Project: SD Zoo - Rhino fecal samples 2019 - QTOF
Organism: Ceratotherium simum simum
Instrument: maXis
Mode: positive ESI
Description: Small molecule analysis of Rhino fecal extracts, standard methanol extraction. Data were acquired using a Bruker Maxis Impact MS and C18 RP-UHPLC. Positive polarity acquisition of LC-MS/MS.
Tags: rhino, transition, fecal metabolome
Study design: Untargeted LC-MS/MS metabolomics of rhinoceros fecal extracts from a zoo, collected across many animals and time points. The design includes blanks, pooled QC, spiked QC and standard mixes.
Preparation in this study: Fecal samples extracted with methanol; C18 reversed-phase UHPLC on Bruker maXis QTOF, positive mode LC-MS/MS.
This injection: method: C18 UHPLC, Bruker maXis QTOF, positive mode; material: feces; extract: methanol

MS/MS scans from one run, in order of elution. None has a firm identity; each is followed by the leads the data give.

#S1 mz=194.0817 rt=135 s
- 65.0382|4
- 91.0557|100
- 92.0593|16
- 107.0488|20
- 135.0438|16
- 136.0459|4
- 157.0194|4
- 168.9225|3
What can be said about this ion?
Tentative composition C10H12NO3+. Another ion of the same compound would help confirm this.

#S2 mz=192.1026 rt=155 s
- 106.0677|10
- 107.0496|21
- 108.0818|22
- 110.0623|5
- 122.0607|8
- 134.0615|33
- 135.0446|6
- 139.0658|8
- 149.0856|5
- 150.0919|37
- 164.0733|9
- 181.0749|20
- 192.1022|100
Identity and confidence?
Ion formula C11H14NO2+; adduct and structure open. A better scan would help confirm this. Estimated probability 0.98.
Fragment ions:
107.0496 C7H7O+
108.0818 C7H10N+
122.0607 C7H8NO+
135.0446 C8H7O2+
150.0919 C9H12NO+
192.1022 precursor

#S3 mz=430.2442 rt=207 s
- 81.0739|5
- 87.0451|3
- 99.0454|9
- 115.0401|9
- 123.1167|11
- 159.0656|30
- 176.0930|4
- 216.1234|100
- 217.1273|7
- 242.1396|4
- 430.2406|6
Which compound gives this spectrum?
[M+H]+ of C21H35NO8, probably COC(=O)CCC(=O)OCCN1C(C)(C)CC(OC(=O)CCC(=O)OC)CC1(C)C. Class: Carboxylic acids and derivatives. Estimated probability 0.78.
Ranked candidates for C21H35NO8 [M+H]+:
0.78 COC(=O)CCC(=O)OCCN1C(C)(C)CC(OC(=O)CCC(=O)OC)CC1(C)C
0.22 other
Fragment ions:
99.0454 C5H7O2+
115.0401 C5H7O3+
123.1167 C9H15+
159.0656 C7H11O4+
176.0930 C7H14NO4+
216.1234 C10H18NO4+
430.2406 precursor

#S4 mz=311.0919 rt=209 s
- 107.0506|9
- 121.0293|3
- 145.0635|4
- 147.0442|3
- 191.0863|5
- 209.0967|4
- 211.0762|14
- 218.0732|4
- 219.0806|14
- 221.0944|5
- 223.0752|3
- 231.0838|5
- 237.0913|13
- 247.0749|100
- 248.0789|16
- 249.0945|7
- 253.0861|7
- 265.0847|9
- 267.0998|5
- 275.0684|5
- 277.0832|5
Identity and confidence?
C18H15O5+; most likely C18H14O5 as [M+H]+. No structure assigned. Estimated probability 0.87.
Fragment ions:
191.0863 C15H11+
211.0762 C14H11O2+
219.0806 C16H11O+
237.0913 C16H13O2+
247.0749 C17H11O2+
253.0861 C16H13O3+
265.0847 C17H13O3+
267.0998 C17H15O3+
275.0684 C18H11O3+

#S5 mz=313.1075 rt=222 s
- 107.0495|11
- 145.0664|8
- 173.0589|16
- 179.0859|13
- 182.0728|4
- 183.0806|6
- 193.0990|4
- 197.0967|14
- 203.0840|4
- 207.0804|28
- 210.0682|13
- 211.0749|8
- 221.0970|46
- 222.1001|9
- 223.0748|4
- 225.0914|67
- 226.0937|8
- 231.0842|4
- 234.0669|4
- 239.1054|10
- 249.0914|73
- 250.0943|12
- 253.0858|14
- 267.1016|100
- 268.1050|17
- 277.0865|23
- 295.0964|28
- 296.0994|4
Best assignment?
C18H17O5+; most likely C18H16O5 as [M+H]+. No structure assigned. Estimated probability 0.90.
Fragment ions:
107.0495 C7H7O+
173.0589 C11H9O2+
179.0859 C14H11+
183.0806 C13H11O+
197.0967 C14H13O+
207.0804 C15H11O+
211.0749 C14H11O2+
221.0970 C16H13O+
223.0748 C15H11O2+
225.0914 C15H13O2+
239.1054 C16H15O2+
249.0914 C17H13O2+
253.0858 C16H13O3+
267.1016 C17H15O3+
277.0865 C18H13O3+
295.0964 C18H15O4+

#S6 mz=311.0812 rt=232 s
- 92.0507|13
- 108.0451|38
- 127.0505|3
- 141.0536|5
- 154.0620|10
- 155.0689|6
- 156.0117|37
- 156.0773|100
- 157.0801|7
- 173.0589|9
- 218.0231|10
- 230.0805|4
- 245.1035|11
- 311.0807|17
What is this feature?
[M+H]+ of C12H14N4O4S, probably Sulfadimethoxine, COc1cc(NS(=O)(=O)c2ccc(N)cc2)nc(OC)n1. Estimated probability 0.79.
Ranked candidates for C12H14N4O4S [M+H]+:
0.79 Sulfadimethoxine, COc1cc(NS(=O)(=O)c2ccc(N)cc2)nc(OC)n1
0.09 sulphamoprine, COc1cc(OC)nc(NS(=O)(=O)c2ccc(N)cc2)n1
0.05 Sulfadoxine, COc1ncnc(NS(=O)(=O)c2ccc(N)cc2)c1OC
0.07 other
Fragment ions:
92.0507 C6H6N+
108.0451 C6H6NO+
154.0620 C6H8N3O2+
156.0117 C6H6NO2S+
156.0773 C6H10N3O2+
218.0231 C6H8N3O4S+
245.1035 C12H13N4O2+
311.0807 precursor

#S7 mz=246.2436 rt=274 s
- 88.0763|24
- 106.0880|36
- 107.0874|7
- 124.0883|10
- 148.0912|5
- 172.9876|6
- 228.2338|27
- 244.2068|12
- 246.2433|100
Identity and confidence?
Ion formula C14H32NO2+; adduct and structure open. A better scan would help confirm this.

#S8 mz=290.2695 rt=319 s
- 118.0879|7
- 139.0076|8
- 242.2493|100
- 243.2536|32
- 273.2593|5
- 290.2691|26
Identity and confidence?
Ion formula C16H36NO3+; adduct and structure open. A better scan would help confirm this. Estimated probability 0.92.
Ranked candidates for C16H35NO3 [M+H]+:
0.30 N,N-bis(2-hydroxyethyl)dodecan-1-amine oxide, CCCCCCCCCCCC[N+]([O-])(CCO)CCO
0.70 other
Fragment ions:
242.2493 C15H32NO+
290.2691 precursor

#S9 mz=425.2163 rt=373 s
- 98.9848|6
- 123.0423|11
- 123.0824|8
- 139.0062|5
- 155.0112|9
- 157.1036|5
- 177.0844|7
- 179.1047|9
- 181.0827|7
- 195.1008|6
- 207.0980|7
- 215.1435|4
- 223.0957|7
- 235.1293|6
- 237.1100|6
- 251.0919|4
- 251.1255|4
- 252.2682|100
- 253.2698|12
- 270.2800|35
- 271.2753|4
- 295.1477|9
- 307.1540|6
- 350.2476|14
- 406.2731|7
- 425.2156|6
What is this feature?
Tentative composition C20H34NaO8+. This spectrum alone may not be enough to confirm it. Some main peaks are unassigned, so the spectrum may be mixed.

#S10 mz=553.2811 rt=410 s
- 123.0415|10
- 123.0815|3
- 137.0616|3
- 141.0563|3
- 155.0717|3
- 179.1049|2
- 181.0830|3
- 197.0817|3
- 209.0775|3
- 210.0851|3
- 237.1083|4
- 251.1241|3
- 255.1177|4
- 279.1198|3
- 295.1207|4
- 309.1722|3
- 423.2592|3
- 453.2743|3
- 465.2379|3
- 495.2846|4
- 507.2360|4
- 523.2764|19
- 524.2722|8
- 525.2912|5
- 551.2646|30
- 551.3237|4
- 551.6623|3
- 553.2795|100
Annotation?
Tentative composition C30H42NaO8+. A better scan would help confirm this.

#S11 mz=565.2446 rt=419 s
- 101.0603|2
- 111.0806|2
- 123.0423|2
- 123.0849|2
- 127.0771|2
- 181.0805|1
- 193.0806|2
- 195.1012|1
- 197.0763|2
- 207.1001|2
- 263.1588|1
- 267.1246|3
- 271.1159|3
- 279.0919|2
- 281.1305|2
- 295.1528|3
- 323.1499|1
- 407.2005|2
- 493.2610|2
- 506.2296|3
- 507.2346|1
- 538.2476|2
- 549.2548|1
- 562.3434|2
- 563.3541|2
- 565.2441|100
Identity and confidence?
C33H33N4O5+; most likely C33H32N4O5 as [M+H]+. No structure assigned. A better scan would help confirm this. Estimated probability 0.70.
Ranked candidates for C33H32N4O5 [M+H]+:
0.11 C=CC1=C(C)c2nc1cc1[nH]c(cc3nc(cc4[nH]c([o+]2)c(C=C)c4C)C(C)=C3CCC(=O)O)c(CCC(=O)[O-])c1C
0.09 C=Cc1c(C)c2cc3nc(c4c5nc(cc6[nH]c(cc1[nH]2)c(C)c6CC)C(C)=C5C(=O)OC(=O)C4)C(CCC(=O)O)C3
0.80 other
Fragment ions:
101.0603 C5H9O2+
111.0806 C7H11O+
279.0919 C20H11N2+
323.1499 C18H19N4O2+
407.2005 C29H27O2+
493.2610 C31H33N4O2+
565.2441 precursor

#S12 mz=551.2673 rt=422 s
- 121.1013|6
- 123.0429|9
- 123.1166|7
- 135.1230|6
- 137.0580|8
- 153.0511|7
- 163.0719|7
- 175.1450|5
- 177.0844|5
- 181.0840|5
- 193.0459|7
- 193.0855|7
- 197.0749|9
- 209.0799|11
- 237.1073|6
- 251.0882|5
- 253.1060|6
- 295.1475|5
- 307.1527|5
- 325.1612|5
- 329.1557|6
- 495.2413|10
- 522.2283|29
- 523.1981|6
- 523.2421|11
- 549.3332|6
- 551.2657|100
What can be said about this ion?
Tentative composition C33H35N4O4+. Class: Tetrapyrroles and derivatives. A better scan would help confirm this. Estimated probability 0.73.
Ranked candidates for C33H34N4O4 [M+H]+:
0.12 CCCC1=C(C)c2cc3nc(cc4[nH]c(cc5[nH]c6c(c1n2)C(=O)OC(=O)c6c5C)C(CC)C4C)C(C(C)=O)=C3C
0.03 CCC1=C(C)C2=NC1=CC1=NC3=C(C(=O)OC(=O)C3=C1C)C1=NC(=CC3=NC(=C2)C(CC)=C3C)C(C)C1CCCO (in silico)
0.85 other
Fragment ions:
121.1013 C9H13+
123.1166 C9H15+
135.1230 C4H15N4O+
175.1450 C8H19N2O2+
325.1612 C24H21O+
329.1557 C23H21O2+
495.2413 C30H31N4O3+
551.2657 precursor

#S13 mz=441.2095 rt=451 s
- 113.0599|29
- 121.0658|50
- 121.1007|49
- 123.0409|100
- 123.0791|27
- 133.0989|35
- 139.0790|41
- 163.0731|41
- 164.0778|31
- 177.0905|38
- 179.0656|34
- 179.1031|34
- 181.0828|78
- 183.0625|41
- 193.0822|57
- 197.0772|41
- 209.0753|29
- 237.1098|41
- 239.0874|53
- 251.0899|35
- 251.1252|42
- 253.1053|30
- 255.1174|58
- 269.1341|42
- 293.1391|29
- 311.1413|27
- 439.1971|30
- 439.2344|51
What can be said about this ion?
C20H34NaO9+; most likely C20H34O9 as [M+Na]+. No structure assigned. A better scan would help confirm this. Estimated probability 0.81.
Fragment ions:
113.0599 C6H9O2+
121.1007 C9H13+
123.0791 C6H12NaO+
179.1031 C9H16NaO2+
251.0899 C11H16NaO5+
251.1252 C12H20NaO4+
269.1341 C12H22NaO5+

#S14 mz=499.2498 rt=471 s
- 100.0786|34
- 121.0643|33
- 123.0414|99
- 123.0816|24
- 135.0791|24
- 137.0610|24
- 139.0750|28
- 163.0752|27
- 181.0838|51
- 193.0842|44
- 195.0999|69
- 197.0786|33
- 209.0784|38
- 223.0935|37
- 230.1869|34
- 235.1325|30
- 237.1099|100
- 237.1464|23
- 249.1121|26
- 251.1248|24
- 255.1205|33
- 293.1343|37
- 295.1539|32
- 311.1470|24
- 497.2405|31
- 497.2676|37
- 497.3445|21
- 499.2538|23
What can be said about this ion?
Low-mass fragments fit 123.0816 C8H11O+. No confident formula. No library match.

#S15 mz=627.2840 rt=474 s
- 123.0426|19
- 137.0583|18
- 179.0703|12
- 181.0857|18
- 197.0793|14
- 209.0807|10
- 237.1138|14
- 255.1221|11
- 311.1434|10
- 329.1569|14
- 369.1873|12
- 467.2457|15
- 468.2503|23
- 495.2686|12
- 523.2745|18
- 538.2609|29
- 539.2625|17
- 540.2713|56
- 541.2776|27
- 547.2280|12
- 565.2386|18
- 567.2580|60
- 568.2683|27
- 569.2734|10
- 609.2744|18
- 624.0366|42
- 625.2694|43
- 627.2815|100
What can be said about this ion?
Tentative composition C35H39N4O7+. A better scan would help confirm this. Estimated probability 0.71.
Ranked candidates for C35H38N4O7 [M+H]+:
0.25 CCC1c2cc3[nH]c4c(c3C)C(=O)C(O)(C(=O)OC)c4c3nc(cc4[nH]c(cc(n2)C1C)c(C(C)=O)c4C)C(C)C3CCC(=O)O
0.75 other
Fragment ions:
311.1434 C23H19O+
369.1873 C26H25O2+
495.2686 C32H35N2O3+
523.2745 C32H35N4O3+
538.2609 C34H36NO5+
567.2580 C33H35N4O5+
609.2744 C35H37N4O6+
627.2815 precursor

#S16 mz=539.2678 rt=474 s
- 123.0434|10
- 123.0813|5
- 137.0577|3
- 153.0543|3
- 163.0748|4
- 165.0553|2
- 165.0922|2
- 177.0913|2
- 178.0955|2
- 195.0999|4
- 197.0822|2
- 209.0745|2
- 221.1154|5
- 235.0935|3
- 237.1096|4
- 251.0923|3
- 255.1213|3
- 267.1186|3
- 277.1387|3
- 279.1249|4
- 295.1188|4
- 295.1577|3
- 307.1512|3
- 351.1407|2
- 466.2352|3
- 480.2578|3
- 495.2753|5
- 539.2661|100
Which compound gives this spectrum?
Neutral losses: CO2 to 495.2753. Low-mass fragments fit 123.0813 C8H11O+. No confident formula. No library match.

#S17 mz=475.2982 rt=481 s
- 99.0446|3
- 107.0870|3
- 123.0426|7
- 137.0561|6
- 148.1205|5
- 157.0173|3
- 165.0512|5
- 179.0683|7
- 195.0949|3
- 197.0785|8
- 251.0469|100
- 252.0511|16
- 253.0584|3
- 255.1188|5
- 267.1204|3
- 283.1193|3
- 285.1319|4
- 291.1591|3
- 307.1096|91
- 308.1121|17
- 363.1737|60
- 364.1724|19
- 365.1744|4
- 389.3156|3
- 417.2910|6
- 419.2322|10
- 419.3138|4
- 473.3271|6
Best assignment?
C28H44O4P+; most likely C28H43O4P as [M+H]+. No structure assigned. Class: Organic phosphoric acids and derivatives. Estimated probability 0.87.
Ranked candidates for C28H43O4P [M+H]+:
0.30 bis(2,4-ditert-butylphenyl) hydrogen phosphate, CC(C)(C)c1ccc(OP(=O)(O)Oc2ccc(C(C)(C)C)cc2C(C)(C)C)c(C(C)(C)C)c1
0.07 bis(2,6-ditert-butylphenyl) hydrogen phosphate, CC(C)(C)c1cccc(C(C)(C)C)c1OP(=O)(O)Oc1c(C(C)(C)C)cccc1C(C)(C)C
0.04 CC(C)(C)CC(C)(C)c1ccc(OP(=O)(O)Oc2ccc(C(C)(C)CC(C)(C)C)cc2)cc1
0.03 bis(3,5-ditert-butylphenyl) hydrogen phosphate, CC(C)(C)c1cc(OP(=O)(O)Oc2cc(C(C)(C)C)cc(C(C)(C)C)c2)cc(C(C)(C)C)c1
0.56 other
Fragment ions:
251.0469 C12H12O4P+
307.1096 C16H20O4P+
363.1737 C20H28O4P+
419.2322 C24H36O4P+

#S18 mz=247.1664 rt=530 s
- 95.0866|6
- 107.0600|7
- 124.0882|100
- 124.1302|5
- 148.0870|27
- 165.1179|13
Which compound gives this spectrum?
Tentative composition C12H19N6+. Estimated probability 0.74.
Fragment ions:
95.0866 C7H11+
107.0600 C6H7N2+
124.0882 C6H10N3+
148.0870 C8H10N3+

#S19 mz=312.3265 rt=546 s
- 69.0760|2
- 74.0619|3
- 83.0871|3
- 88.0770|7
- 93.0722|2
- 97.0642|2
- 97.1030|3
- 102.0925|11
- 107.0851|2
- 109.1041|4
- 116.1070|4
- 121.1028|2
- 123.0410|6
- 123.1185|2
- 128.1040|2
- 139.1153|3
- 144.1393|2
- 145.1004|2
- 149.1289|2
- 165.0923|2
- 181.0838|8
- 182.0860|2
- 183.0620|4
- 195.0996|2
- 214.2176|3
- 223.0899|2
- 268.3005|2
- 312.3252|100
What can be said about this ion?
C20H42NO+; most likely C20H41NO as [M+H]+. No structure assigned.
